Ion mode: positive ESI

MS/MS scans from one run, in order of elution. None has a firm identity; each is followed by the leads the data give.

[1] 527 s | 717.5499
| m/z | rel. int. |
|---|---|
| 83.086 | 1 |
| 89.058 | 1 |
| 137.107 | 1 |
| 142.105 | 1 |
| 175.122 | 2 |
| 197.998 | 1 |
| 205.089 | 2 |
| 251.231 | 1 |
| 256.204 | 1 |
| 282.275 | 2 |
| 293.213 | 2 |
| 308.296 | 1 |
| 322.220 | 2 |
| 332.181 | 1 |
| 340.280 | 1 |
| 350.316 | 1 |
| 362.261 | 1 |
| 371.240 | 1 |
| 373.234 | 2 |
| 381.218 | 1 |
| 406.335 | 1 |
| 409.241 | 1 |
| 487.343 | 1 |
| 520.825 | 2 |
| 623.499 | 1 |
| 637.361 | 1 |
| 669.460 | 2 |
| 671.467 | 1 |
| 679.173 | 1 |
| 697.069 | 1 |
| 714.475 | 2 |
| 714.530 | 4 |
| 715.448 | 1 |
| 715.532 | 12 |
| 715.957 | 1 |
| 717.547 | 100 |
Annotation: Best ion formula, uncertain: C40H77O10+. Another ion of the same compound would help confirm this.

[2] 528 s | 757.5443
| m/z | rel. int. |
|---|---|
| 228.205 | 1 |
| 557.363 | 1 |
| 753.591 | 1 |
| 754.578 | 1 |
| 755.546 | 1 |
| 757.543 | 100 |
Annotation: Best ion formula, uncertain: C40H78NaO11+. Another ion of the same compound would help confirm this.

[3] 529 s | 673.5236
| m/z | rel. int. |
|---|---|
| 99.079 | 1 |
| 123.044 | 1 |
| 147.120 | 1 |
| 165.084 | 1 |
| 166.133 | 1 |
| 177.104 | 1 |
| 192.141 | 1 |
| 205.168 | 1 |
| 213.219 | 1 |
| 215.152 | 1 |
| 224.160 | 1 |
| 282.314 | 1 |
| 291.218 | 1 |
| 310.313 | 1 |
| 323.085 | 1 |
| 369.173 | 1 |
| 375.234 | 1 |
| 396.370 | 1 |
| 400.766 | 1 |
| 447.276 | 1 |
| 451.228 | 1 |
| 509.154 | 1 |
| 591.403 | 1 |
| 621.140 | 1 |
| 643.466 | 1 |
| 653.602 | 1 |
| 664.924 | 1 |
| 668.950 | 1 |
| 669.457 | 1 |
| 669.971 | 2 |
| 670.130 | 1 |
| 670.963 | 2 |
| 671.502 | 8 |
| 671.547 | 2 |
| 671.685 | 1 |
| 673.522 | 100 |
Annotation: Small ions: 166.133 C9H16N3+, 123.044 C7H7O2+.

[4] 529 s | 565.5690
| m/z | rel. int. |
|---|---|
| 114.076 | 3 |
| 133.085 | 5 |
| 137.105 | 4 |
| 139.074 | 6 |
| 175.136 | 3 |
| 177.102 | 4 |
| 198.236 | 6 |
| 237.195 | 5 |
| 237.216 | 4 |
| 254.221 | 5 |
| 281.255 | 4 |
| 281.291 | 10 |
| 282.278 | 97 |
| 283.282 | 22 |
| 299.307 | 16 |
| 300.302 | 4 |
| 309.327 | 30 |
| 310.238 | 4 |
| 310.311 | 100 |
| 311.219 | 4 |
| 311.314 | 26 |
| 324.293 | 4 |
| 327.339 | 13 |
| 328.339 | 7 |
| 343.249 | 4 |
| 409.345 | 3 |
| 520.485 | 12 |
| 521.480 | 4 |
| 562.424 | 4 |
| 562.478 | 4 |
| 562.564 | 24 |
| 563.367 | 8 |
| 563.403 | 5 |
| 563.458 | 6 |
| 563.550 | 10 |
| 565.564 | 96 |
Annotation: Composition C36H73N2O2+; not identified further. This scan alone may not settle the call.

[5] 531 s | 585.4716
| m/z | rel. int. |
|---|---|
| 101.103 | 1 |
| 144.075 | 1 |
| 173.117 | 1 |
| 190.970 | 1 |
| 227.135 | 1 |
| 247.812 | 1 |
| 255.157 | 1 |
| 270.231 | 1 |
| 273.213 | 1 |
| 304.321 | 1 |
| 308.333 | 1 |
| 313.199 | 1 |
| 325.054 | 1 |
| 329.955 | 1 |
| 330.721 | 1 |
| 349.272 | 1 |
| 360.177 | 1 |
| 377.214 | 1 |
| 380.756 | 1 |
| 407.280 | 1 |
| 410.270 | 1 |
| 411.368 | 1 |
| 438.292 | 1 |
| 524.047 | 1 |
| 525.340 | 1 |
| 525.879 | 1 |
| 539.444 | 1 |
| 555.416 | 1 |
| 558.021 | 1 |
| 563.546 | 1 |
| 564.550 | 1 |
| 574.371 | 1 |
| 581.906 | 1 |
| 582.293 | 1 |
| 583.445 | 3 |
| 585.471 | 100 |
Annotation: Small ions: 173.117 C9H17O3+, 144.075 C5H10N3O2+.

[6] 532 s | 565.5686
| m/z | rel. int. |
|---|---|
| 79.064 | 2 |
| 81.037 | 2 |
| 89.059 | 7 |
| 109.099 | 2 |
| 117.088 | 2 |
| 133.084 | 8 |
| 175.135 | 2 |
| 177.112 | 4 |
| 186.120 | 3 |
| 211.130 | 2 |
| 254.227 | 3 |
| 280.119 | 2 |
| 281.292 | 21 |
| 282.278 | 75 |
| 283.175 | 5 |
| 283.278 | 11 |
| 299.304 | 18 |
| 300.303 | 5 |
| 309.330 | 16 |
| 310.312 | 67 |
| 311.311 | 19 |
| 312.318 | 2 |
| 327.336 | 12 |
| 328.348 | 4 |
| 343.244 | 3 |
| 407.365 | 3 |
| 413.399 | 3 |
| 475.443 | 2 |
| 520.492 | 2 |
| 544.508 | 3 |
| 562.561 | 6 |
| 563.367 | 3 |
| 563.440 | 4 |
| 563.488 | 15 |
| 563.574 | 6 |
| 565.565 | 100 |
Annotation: Composition C36H73N2O2+; not identified further. This scan alone may not settle the call.

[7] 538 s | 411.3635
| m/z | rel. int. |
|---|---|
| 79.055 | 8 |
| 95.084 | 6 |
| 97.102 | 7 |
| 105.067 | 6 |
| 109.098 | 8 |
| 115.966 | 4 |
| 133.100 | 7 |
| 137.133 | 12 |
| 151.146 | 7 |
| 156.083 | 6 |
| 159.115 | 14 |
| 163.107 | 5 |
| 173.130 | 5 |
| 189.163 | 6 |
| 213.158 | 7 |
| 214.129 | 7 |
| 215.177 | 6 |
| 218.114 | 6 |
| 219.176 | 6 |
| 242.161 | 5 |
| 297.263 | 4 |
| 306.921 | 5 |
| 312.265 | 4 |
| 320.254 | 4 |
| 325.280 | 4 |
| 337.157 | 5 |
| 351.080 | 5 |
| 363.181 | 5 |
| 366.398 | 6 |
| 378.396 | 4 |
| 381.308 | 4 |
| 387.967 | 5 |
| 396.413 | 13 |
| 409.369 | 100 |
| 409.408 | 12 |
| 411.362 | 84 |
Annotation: Best ion formula, uncertain: C29H47O+. This scan alone may not settle the call. Much of the strong signal is not assigned to this ion.

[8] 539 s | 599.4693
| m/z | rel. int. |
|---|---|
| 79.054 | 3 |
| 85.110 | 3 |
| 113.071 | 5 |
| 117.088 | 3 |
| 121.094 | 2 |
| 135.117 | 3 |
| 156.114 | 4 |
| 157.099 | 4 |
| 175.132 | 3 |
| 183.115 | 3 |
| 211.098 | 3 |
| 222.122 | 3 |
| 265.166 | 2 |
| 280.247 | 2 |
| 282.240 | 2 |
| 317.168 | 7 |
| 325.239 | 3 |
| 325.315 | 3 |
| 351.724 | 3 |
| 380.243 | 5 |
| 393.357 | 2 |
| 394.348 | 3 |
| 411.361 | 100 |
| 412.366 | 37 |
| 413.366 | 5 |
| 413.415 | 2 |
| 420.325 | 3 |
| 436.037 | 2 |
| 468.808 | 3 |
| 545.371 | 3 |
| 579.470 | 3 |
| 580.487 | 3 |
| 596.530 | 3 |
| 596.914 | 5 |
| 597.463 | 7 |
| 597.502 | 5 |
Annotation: Composition C38H63O5+; not identified further. This scan alone may not settle the call. Estimated probability 0.91.
Fragment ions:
- 411.361 C29H47O+
